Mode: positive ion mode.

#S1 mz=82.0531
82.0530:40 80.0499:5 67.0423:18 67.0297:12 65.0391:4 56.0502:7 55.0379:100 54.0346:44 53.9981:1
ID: By mass alone: 67.0297 C3H3N2+, 54.0346 C3H4N+. It comes off at 9.9 min.

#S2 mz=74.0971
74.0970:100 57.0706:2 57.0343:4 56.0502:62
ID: Ion formula probably C4H12N+. It comes off at 10.0 min.

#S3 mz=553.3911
553.3886:79[C30H58NaO5S+ precursor] 464.7825:3 313.1805:100[C15H30NaO3S+] 263.2592:3 263.1964:4 243.1283:3 216.8317:3 69.9263:21
ID: Ion formula probably C30H58NaO5S+. A better scan would help confirm this. Estimated probability 0.69. It comes off at 10.0 min.
Possible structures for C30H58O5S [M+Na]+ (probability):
- Didodecyl 3,3'-sulphinylbispropionate, CCCCCCCCCCCCOC(=O)CC[S+]([O-])CCC(=O)OCCCCCCCCCCCC 24%
- not listed 76%

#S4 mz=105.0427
105.0450:73[C6H5N2+ precursor] 79.8718:4 78.0345:5[C5H4N+ (loss of HCN)] 70.9705:8 70.9669:7 64.0189:100[C4H2N+ (loss of C2H3N)] 55.0187:20
ID: Ion formula probably C6H5N2+. Estimated probability 0.85. It comes off at 9.9 min.

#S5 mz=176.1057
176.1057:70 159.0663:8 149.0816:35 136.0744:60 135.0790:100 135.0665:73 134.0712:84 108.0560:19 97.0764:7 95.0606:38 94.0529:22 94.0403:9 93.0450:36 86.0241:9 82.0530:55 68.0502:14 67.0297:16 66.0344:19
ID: By mass alone: 68.0502 C4H6N+, 66.0344 C4H4N+. It comes off at 9.8 min.

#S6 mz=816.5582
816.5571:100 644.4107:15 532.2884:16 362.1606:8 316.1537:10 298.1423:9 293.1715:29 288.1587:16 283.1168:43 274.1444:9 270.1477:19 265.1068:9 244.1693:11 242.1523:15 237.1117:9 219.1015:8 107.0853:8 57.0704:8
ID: By mass alone: 107.0853 C8H11+, 57.0704 C4H9+. It comes off at 9.9 min.

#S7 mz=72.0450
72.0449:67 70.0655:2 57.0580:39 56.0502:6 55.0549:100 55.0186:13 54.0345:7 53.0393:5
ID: The ion is C3H6NO+. A better scan would help confirm this. It comes off at 9.8 min.

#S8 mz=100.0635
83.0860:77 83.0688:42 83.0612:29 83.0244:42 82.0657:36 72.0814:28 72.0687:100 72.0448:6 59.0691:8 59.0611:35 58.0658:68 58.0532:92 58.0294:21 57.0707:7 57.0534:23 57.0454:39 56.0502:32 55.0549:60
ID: Neutral losses: CO to 72.0687, C2H2O to 58.0532. By mass alone: 83.0612 C4H7N2+, 72.0448 C3H6NO+, 59.0611 C2H7N2+, 58.0658 C3H8N+, 58.0294 C2H4NO+, 57.0454 C2H5N2+, 56.0502 C3H6N+, 55.0549 C4H7+. It comes off at 9.9 min.

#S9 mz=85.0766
85.0765:100[C4H9N2+ precursor] 68.0501:19[C4H6N+ (loss of NH3)] 58.0658:12[C3H8N+ (loss of HCN)] 57.0455:4[C2H5N2+ (loss of C2H4)] 56.0502:4[C3H6N+ (loss of CH3N)]
ID: C4H9N2+; most likely C4H8N2 as [M+H]+. No structure assigned. Estimated probability 0.71. It comes off at 9.9 min.
Possible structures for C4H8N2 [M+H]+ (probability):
- 4-aminobutanenitrile, N#CCCCN 6%
- 2-methylpropane-1,3-diimine, CC(C=N)C=N 4%
- not listed 90%

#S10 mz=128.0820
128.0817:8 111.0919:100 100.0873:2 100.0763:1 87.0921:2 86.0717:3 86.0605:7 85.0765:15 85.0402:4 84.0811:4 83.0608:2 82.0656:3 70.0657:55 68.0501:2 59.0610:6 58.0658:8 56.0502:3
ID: Ion formula probably C5H10N3O+. Much of the strong signal is not assigned to this ion. It comes off at 10.0 min.

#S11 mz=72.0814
72.0814:100[C4H10N+ precursor] 70.0658:1 57.0580:10 56.0502:2[C3H6N+ (loss of CH4)] 55.0550:27[C4H7+ (loss of NH3)] 55.0186:3 54.0346:1 53.0393:1
ID: C4H10N+; most likely C4H9N as [M+H]+. No structure assigned. Estimated probability 0.90. It comes off at 9.8 min.
Possible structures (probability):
- Pyrrolidine, C1CCNC1 as [M+H]+ 42%
- 1-amino-2-methylpropan-2-ol, CC(C)(O)CN as [M+H-H2O]+ 5%
- not listed 53%

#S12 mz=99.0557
99.0556:100[C4H7N2O+ precursor] 82.0656:42 82.0291:1 81.0453:9[C4H5N2+ (loss of H2O)] 80.0501:1 72.0814:1 72.0450:18[C3H6NO+ (loss of HCN)] 71.0608:4[C3H7N2+ (loss of CO)] 70.0656:2 69.0453:1 67.0422:1 58.0658:14 58.0295:14[C2H4NO+ (loss of C2H3N)] 57.0454:10[C2H5N2+ (loss of C2H2O)] 56.0502:36[C3H6N+ (loss of HNCO)]
ID: The ion is C4H7N2O+. Estimated probability 0.99. It comes off at 9.8 min.

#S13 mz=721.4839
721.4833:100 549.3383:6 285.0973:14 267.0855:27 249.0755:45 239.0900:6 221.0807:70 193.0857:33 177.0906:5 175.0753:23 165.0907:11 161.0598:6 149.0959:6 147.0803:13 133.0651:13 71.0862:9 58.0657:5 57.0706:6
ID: By mass alone: 71.0862 C5H11+, 58.0657 C3H8N+, 57.0706 C4H9+. It comes off at 9.9 min.

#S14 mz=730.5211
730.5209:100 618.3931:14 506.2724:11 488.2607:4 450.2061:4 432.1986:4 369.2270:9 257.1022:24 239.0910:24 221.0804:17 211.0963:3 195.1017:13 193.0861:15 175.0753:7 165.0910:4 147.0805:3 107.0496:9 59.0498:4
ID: By mass alone: 59.0498 C3H7O+. It comes off at 10.0 min.

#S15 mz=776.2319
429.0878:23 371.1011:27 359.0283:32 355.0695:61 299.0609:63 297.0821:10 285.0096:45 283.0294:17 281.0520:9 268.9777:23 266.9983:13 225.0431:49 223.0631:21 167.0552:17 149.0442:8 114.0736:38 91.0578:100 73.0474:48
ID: Likely siloxane background ion. Estimated probability 0.95. It comes off at 9.9 min.

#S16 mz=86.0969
86.0968:100[C5H12N+ precursor] 82.9914:1 71.0736:3 71.0609:9 70.0658:2 69.0704:23[C5H9+ (loss of NH3)] 69.0576:10 69.0537:11 69.0457:2 69.0341:6 68.0501:10 61.0759:1 59.0692:4 58.0658:61[C3H8N+ (loss of C2H4)] 57.0580:6 56.0502:2 55.0185:8 53.0091:1
ID: C5H12N+; most likely C5H11N as [M+H]+. No structure assigned. Estimated probability 0.78. It comes off at 9.8 min.
Possible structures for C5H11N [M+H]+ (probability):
- pentan-3-imine, CCC(=N)CC 6%
- pentan-2-imine, CCCC(C)=N 4%
- not listed 90%

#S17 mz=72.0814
72.0814:100[C4H10N+ precursor] 70.0657:1 57.0580:10 56.0502:2[C3H6N+ (loss of CH4)] 55.0550:28[C4H7+ (loss of NH3)] 55.0186:3 54.0345:2 53.0393:1
ID: C4H10N+; most likely C4H9N as [M+H]+. No structure assigned. Estimated probability 0.90. It comes off at 10.0 min.
Possible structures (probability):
- Pyrrolidine, C1CCNC1 as [M+H]+ 24%
- 1-amino-2-methylpropan-2-ol, CC(C)(O)CN as [M+H-H2O]+ 5%
- not listed 71%

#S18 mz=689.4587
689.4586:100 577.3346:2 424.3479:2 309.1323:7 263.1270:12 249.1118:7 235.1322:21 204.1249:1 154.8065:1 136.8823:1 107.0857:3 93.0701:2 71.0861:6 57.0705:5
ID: By mass alone: 107.0857 C8H11+, 93.0701 C7H9+, 71.0861 C5H11+, 57.0705 C4H9+. It comes off at 9.8 min.

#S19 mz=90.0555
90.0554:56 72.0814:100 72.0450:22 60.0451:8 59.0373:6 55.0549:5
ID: C3H8NO2+; most likely C3H7NO2 as [M+H]+. No structure assigned. It comes off at 9.8 min.

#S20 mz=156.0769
156.0807:31 139.1228:2 139.0740:11[C6H9N3O+•] 138.0655:3 114.0666:6[C4H8N3O+ (loss of C2H2O)] 111.0918:3 110.0715:100[C5H8N3+ histidine immonium] 98.0967:8 98.0479:16 97.0764:6[C5H9N2+ (loss of CHNO2)] 85.0402:3 84.0810:3 72.0815:8[C4H10N+ (loss of C2N2O2)] 70.0658:3 69.0453:39[C3H5N2+ (loss of C3H5NO2)] 59.0610:6[C2H7N2+ (loss of C4H3NO2)] 58.0658:9[C3H8N+ (loss of C3H2N2O2)] 56.0502:4
ID: Likely histidine, NC(Cc1c[nH]cn1)C(=O)O (C6H9N3O2, [M+H]+). Estimated probability 0.77. It comes off at 9.8 min.
Possible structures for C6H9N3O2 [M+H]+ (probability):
- histidine, NC(Cc1c[nH]cn1)C(=O)O 77%
- not listed 23%

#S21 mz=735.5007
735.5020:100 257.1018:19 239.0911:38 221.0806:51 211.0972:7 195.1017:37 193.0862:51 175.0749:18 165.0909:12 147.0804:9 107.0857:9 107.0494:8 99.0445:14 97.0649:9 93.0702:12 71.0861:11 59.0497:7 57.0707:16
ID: By mass alone: 107.0857 C8H11+, 93.0702 C7H9+, 71.0861 C5H11+, 59.0497 C3H7O+, 57.0707 C4H9+. Ranked ion formulas (unconfirmed): C42H71O10+ 0.09. It comes off at 10.0 min.

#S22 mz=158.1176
158.1170:30[C8H16NO2+ precursor] 138.0891:3 130.1226:5[C7H16NO+ (loss of CO)] 112.1123:100[C7H14N+ (loss of CH2O2)] 112.0873:4 102.0918:45[C5H12NO+ (loss of C3H4O)] 102.0553:20[C4H8NO2+ (loss of C4H8)] 100.0760:7[C5H10NO+ (loss of C3H6O)] 87.0557:86 86.0968:84[C5H12N+ (loss of C3H4O2)] 72.0816:4 70.0658:17[C4H8N+ (loss of C4H8O2)] 69.0704:26[C5H9+ (loss of C3H7NO2)] 60.0450:3 59.0612:19 57.0707:21[C4H9+] 56.0502:42[C3H6N+]
ID: C8H16NO2+; most likely C8H15NO2 as [M+H]+. No structure assigned. Estimated probability 0.85. It comes off at 9.9 min.
Possible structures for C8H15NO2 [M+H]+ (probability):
- 2-(ethenylamino)-4-methylpentanoic acid, C=CNC(CC(C)C)C(=O)O 13%
- 2-methyl-4-(2-methylpropyl)-1,3-oxazolidin-5-one, CC(C)CC1NC(C)OC1=O 4%
- not listed 83%

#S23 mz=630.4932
371.2065:8 315.1444:15[C15H23O7+] 297.1329:54[C15H21O6+] 259.0813:4[C11H15O7+] 241.0705:100[C11H13O6+] 223.0605:28[C11H11O5+] 197.0806:20[C10H13O4+] 195.0652:55[C10H11O4+] 169.0855:14[C9H13O3+] 169.0493:42[C8H9O4+] 167.0699:37[C9H11O3+] 151.0754:35[C9H11O2+] 149.0594:16[C9H9O2+] 141.0546:17[C7H9O3+] 123.0805:30[C8H11O+] 121.0652:17[C8H9O+] 71.0861:14[C5H11+] 57.0706:15[C4H9+]
ID: C35H68NO8+; most likely C35H64O8 as [M+NH4]+. No structure assigned. Estimated probability 0.80. It comes off at 10.0 min.

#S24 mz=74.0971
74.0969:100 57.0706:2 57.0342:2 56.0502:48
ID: Ion formula probably C4H12N+. It comes off at 9.8 min.

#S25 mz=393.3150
393.3147:100[C28H41O+ precursor] 268.1818:39[C19H24O+•] 267.1735:4[C19H23O+] 253.1581:12[C18H21O+] 209.1320:5[C16H17+] 197.1324:4[C15H17+] 183.1166:4[C14H15+] 173.0958:5[C12H13O+] 145.1013:2[C11H13+] 109.1012:4[C8H13+] 97.0649:5[C6H9O+] 95.0859:4[C7H11+] 83.0861:7[C6H11+] 81.0703:7[C6H9+] 69.0705:37[C5H9+] 67.0548:5[C5H7+] 57.0706:7[C4H9+] 55.0549:6[C4H7+]
ID: [M+H]+ of C28H40O; best candidate, uncertain: Ergosta-4,6,8(14),22-tetraen-3-one, CC(C)C(C)C=CC(C)C1CCC2=C3C=CC4=CC(=O)CCC4(C)C3CCC21C. Estimated probability 0.65. It comes off at 9.8 min.
Possible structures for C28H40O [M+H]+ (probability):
- Ergosta-4,6,8(14),22-tetraen-3-one, CC(C)C(C)C=CC(C)C1CCC2=C3C=CC4=CC(=O)CCC4(C)C3CCC21C 65%
- not listed 35%

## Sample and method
Acquired on: Q Exactive Plus
Study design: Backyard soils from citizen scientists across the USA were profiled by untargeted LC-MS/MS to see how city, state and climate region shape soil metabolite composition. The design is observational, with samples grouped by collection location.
Setting: city: Norman
Material: backyard soil
Extract: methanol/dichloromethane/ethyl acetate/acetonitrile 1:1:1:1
State: OK
Method: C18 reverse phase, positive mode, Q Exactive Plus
Dataset: Universtiy of Oklahoma USA soils 2019
